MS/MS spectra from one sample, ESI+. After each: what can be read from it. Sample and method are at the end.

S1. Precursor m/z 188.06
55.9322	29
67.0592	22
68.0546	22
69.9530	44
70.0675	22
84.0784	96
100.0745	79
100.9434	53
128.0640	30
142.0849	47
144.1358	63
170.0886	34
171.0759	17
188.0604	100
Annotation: Reads as inorganic or metal-containing ion. This scan alone may not settle the call. (p = 0.78). It comes off at 1.3 min.

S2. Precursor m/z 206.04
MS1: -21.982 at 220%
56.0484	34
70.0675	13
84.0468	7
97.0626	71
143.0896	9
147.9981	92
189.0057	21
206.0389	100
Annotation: Reads as inorganic or metal-containing ion. This scan alone may not settle the call. (p = 0.78). It comes off at 1.2 min.

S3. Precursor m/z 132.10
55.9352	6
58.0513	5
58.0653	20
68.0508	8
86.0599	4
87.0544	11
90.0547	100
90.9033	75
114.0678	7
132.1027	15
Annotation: By mass alone: 90.0547 C3H8NO2+, 58.0653 C3H8N+. The spectrum may be mixed. It comes off at 1.2 min.

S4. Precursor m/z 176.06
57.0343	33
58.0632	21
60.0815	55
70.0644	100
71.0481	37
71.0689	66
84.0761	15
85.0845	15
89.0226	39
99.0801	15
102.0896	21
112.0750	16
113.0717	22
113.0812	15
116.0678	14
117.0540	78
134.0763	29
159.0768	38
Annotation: Reads as inorganic or metal-containing ion. This scan alone may not settle the call. (p = 0.78). It comes off at 1.3 min.

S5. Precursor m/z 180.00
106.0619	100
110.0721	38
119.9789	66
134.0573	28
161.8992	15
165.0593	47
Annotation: Reads as inorganic or metal-containing ion. This scan alone may not settle the call. (p = 0.78). It comes off at 1.2 min.

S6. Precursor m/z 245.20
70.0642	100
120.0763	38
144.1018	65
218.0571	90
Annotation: Reads as inorganic or metal-containing ion. This scan alone may not settle the call. (p = 0.78). It comes off at 1.2 min.

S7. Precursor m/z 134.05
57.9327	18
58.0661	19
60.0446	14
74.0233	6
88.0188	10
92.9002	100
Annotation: Reads as inorganic or metal-containing ion. This scan alone may not settle the call. (p = 0.78). It comes off at 1.2 min.

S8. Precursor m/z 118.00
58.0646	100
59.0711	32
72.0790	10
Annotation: Reads as inorganic or metal-containing ion. This scan alone may not settle the call. (p = 0.78). It comes off at 1.2 min.

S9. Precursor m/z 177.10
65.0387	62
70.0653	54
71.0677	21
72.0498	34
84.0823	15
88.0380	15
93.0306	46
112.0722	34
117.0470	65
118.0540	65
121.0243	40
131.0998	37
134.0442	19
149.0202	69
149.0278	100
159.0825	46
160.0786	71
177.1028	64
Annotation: Reads as inorganic or metal-containing ion. This scan alone may not settle the call. (p = 0.78). It comes off at 1.2 min.

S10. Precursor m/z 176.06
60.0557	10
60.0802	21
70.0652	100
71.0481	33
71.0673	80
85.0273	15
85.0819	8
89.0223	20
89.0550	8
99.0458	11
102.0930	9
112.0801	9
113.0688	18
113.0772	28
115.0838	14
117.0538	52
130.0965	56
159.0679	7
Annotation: Reads as inorganic or metal-containing ion. This scan alone may not settle the call. (p = 0.78). It comes off at 1.2 min.

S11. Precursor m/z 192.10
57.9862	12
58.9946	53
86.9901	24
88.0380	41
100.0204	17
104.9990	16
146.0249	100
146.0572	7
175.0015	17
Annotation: Reads as inorganic or metal-containing ion. This scan alone may not settle the call. (p = 0.78). It comes off at 1.2 min.

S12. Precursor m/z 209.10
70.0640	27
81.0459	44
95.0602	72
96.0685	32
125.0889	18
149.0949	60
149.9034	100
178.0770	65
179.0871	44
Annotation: Reads as inorganic or metal-containing ion. This scan alone may not settle the call. (p = 0.78). It comes off at 1.2 min.

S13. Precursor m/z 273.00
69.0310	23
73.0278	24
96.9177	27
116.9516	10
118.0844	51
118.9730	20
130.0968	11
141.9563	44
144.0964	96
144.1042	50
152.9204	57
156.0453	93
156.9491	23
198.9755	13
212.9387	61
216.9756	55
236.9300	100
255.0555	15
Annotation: Reads as inorganic or metal-containing ion. This scan alone may not settle the call. (p = 0.78). It comes off at 1.3 min.

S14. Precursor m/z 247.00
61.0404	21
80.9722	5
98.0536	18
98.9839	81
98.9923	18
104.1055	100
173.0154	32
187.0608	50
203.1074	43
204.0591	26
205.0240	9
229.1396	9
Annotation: Reads as inorganic or metal-containing ion. This scan alone may not settle the call. (p = 0.78). It comes off at 1.2 min.

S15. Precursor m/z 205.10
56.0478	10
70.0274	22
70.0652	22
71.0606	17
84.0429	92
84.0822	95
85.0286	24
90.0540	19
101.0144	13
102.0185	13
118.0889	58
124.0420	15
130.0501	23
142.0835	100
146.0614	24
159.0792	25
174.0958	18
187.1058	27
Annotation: Reads as inorganic or metal-containing ion. This scan alone may not settle the call. (p = 0.78). It comes off at 1.2 min.

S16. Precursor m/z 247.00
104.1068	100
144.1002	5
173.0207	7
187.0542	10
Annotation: Reads as inorganic or metal-containing ion. This scan alone may not settle the call. (p = 0.78). It comes off at 1.2 min.

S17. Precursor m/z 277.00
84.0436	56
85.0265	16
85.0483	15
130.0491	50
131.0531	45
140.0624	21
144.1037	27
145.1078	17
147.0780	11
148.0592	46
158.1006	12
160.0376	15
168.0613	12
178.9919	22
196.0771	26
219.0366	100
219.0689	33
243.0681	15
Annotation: Reads as inorganic or metal-containing ion. This scan alone may not settle the call. (p = 0.78). It comes off at 1.2 min.

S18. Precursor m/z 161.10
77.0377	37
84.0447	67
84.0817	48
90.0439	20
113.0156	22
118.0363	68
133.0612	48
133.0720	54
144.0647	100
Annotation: Reads as inorganic or metal-containing ion. This scan alone may not settle the call. (p = 0.78). It comes off at 1.2 min.

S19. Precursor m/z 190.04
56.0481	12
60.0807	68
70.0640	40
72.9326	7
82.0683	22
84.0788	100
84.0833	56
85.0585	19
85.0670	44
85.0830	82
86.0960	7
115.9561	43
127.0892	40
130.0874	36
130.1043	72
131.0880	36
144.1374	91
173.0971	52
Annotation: Reads as inorganic or metal-containing ion. This scan alone may not settle the call. (p = 0.78). It comes off at 1.2 min.

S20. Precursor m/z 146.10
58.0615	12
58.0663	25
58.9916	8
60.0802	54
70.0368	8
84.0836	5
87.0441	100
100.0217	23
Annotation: Reads as inorganic or metal-containing ion. This scan alone may not settle the call. (p = 0.78). It comes off at 1.2 min.

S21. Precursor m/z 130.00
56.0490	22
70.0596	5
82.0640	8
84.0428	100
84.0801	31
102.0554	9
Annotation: Reads as inorganic or metal-containing ion. This scan alone may not settle the call. (p = 0.78). It comes off at 1.2 min.

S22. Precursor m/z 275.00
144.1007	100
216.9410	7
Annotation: Reads as inorganic or metal-containing ion. This scan alone may not settle the call. (p = 0.78). It comes off at 1.2 min.

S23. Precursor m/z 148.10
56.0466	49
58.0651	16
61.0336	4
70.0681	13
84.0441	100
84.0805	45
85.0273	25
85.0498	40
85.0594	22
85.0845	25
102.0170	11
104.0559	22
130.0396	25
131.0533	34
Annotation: Reads as inorganic or metal-containing ion. This scan alone may not settle the call. (p = 0.78). It comes off at 1.2 min.

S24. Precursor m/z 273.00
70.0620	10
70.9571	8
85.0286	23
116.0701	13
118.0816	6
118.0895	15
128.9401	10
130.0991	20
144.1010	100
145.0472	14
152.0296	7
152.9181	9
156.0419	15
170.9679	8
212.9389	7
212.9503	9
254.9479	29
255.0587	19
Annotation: Reads as inorganic or metal-containing ion. This scan alone may not settle the call. (p = 0.78). It comes off at 1.2 min.

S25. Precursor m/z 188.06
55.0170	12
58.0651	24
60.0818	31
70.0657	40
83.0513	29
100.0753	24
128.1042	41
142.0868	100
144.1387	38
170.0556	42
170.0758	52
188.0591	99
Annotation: Reads as inorganic or metal-containing ion. This scan alone may not settle the call. (p = 0.78). It comes off at 1.2 min.

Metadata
Sample origin: Mus musculus
Mass spectrometer: ABI Sciex 5600 TripleTOF
Sample metadata: material: serum; treatment: none (chow diet); genotype: wild type; chromatography: Reversed phase; ACQUITY UPLC BEH C18 (100 x 2.1mm,1.7um)
Study: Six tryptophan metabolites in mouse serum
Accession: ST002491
